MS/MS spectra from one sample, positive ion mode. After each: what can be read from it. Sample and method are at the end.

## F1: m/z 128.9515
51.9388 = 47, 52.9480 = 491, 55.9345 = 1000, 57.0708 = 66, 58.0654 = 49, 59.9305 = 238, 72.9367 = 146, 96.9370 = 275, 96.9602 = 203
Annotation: Reads as inorganic or metal-containing ion.

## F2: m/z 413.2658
87.0988 = 121, 175.0352 = 52 C8H8NaO3+, 177.0865 = 150, 189.0111 = 67, 277.7997 = 111, 301.1403 = 875 C16H22NaO4+, 337.8618 = 70, 339.7974 = 58, 353.8293 = 79, 354.0848 = 40, 366.7947 = 53, 367.8023 = 106, 413.2624 = 1000 precursor
Annotation: Tentatively Diisooctyl phthalate, CC(C)CCCCCOC(=O)c1ccccc1C(=O)OCCCCCC(C)C or a related isomer (C24H38O4, [M+Na]+). Class: Benzene and substituted derivatives.
Structure candidates for C24H38O4 [M+Na]+, most likely first: Dioctyl Phthalate, CCCCCCCCOC(=O)c1ccccc1C(=O)OCCCCCCCC 30%; Diisooctyl phthalate, CC(C)CCCCCOC(=O)c1ccccc1C(=O)OCCCCCC(C)C 10%; CCCCCCCCOC(=O)c1ccccc1C(=O)OCC(C)CC(C)(C)C 6%; CCCCCCC(C)OC(=O)c1ccccc1C(=O)OC(C)CCCCCC 4%; none of these 50%

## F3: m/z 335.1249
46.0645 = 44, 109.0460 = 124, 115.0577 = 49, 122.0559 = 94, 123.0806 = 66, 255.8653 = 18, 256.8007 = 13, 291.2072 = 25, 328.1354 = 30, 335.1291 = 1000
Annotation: Small ions: 123.0806 C8H11O+, 46.0645 C2H8N+.

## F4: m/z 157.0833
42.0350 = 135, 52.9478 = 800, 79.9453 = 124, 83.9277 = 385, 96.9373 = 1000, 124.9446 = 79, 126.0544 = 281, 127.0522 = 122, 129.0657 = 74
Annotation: Reads as inorganic or metal-containing ion.

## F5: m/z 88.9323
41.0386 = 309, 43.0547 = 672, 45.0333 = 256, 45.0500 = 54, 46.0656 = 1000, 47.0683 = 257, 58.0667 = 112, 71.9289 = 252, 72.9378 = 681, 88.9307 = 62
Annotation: Probably not a sample metabolite as such: iron adduct ion, FeHO2+.

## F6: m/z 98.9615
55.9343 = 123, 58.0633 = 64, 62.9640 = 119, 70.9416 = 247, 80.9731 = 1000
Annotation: Reads as inorganic or metal-containing ion.

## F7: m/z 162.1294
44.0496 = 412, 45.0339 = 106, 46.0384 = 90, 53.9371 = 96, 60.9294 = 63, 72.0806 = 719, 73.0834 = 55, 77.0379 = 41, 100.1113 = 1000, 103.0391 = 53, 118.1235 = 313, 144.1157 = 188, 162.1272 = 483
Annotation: Small ions: 100.1113 C6H14N+, 72.0806 C4H10N+, 44.0496 C2H6N+.

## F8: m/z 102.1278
43.0187 = 42, 44.0504 = 128 C2H6N+, 46.0655 = 406 C2H8N+, 57.0694 = 68 C4H9+, 58.0656 = 902 C3H8N+, 72.0813 = 157 C4H10N+, 74.0966 = 800 C4H12N+, 102.1274 = 1000 precursor
Annotation: Likely Triethylamine, CCN(CC)CC (C6H15N, [M+H]+).
Structure candidates for C6H15N [M+H]+, most likely first: Triethylamine, CCN(CC)CC 80%; none of these 20%

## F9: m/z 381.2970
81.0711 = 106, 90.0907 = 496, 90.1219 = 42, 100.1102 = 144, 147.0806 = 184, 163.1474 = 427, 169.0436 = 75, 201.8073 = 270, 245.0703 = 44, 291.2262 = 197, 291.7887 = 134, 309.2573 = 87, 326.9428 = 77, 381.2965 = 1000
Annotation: Small ions: 163.1474 C12H19+, 90.0907 C4H12NO+.

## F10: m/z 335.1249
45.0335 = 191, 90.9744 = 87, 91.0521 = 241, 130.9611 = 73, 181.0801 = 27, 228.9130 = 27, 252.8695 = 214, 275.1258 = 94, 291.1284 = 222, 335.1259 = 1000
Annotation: Tentatively Benzyl butyl phthalate, CCCCOC(=O)c1ccccc1C(=O)OCc1ccccc1 or a related isomer (C19H20O4, [M+Na]+).

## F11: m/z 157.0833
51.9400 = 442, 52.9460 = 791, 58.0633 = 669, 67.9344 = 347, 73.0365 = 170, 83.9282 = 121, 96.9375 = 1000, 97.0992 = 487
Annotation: Reads as inorganic or metal-containing ion.

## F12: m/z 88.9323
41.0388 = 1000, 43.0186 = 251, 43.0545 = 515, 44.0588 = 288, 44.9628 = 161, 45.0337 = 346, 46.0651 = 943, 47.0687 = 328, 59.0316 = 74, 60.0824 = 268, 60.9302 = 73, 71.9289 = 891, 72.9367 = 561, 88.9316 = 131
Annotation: Probably not a sample metabolite as such: iron adduct ion, FeHO2+.

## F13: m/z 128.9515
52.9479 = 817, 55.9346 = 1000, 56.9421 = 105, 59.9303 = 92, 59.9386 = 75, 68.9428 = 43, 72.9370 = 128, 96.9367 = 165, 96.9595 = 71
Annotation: Reads as inorganic or metal-containing ion.

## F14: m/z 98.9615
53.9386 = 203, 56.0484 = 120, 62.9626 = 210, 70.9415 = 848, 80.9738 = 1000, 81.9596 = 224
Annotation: Reads as inorganic or metal-containing ion.

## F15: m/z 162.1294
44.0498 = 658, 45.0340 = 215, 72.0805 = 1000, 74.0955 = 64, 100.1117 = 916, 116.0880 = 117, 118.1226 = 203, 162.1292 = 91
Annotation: Losses from the precursor: C2H6O to 116.0880. Small ions: 100.1117 C6H14N+, 74.0955 C4H12N+, 72.0805 C4H10N+, 44.0498 C2H6N+.

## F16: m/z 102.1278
41.0394 = 59 C3H5+, 44.0496 = 130 C2H6N+, 46.0654 = 273 C2H8N+, 57.0702 = 97 C4H9+, 58.0654 = 1000 C3H8N+, 72.0809 = 187 C4H10N+, 74.0968 = 687 C4H12N+, 102.1273 = 480 precursor
Annotation: Likely Triethylamine, CCN(CC)CC (C6H15N, [M+H]+). Class: Organonitrogen compounds.
Structure candidates for C6H15N [M+H]+, most likely first: Triethylamine, CCN(CC)CC 80%; none of these 20%

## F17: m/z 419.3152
43.0544 = 248 C3H7+, 55.0541 = 64 C4H7+, 57.0701 = 444 C4H9+, 64.9766 = 81, 69.0697 = 56 C5H9+, 71.0862 = 1000 C5H11+, 85.1014 = 599 C6H13+, 149.0219 = 903, 150.0265 = 106, 279.8181 = 75, 355.0724 = 41, 388.2039 = 59
Annotation: Ion formula probably C26H43O4+. This spectrum alone may not be enough to confirm it.

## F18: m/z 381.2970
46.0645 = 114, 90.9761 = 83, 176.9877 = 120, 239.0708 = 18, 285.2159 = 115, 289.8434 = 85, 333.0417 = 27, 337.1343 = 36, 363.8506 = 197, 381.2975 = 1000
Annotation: Ion formula probably C21H42NaO4+.

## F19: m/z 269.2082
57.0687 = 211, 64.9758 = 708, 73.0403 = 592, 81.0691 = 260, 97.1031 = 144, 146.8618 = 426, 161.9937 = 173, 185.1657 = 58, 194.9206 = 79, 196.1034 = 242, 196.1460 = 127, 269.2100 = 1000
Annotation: Small ions: 57.0687 C4H9+.

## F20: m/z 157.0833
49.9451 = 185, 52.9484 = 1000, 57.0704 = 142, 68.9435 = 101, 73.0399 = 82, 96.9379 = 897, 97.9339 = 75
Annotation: Reads as inorganic or metal-containing ion.

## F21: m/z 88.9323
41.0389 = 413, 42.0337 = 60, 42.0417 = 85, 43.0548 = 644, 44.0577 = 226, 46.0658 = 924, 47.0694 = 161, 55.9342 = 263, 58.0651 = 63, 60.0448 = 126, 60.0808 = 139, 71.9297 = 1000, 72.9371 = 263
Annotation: Probably not a sample metabolite as such: iron adduct ion, FeHO2+.

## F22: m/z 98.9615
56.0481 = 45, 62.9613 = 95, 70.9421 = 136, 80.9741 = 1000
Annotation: Reads as inorganic or metal-containing ion.

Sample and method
Organism or sample type: Homo sapiens
Acquired on: 6545 Q-TOF LC/MS
Study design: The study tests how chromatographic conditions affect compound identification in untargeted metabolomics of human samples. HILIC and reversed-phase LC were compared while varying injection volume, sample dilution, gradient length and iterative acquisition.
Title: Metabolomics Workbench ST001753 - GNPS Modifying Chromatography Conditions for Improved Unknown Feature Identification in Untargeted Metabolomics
